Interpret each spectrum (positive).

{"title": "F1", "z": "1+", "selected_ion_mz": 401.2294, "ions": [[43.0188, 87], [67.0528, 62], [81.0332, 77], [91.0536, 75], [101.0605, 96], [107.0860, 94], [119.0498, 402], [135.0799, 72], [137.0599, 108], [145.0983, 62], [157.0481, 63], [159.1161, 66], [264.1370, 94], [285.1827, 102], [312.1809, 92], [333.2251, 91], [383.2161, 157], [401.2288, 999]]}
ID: By mass alone: 159.1161 C12H15+, 107.0860 C8H11+, 101.0605 C5H9O2+, 91.0536 C7H7+, 43.0188 C2H3O+. Ranked ion formulas (unconfirmed): C19H33N2O7+ (91% of fragment height).

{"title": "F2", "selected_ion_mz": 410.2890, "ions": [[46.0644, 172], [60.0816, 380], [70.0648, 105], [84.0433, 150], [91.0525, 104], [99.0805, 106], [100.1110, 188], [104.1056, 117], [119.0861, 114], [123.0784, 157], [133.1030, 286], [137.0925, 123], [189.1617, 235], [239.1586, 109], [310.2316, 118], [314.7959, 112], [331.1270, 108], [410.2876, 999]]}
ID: By mass alone: 119.0861 C9H11+, 104.1056 C5H14NO+, 100.1110 C6H14N+, 70.0648 C4H8N+, 60.0816 C3H10N+, 46.0644 C2H8N+.

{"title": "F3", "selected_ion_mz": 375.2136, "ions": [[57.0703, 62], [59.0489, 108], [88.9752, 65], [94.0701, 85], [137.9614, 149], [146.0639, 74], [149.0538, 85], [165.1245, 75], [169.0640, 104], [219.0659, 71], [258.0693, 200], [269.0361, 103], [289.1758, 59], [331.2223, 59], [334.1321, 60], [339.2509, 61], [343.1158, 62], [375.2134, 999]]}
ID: Mass differences fit CO2 to 331.2223. By mass alone: 59.0489 C3H7O+, 57.0703 C4H9+.

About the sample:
Species: Homo sapiens
MS platform: 6545 Q-TOF LC/MS
Project: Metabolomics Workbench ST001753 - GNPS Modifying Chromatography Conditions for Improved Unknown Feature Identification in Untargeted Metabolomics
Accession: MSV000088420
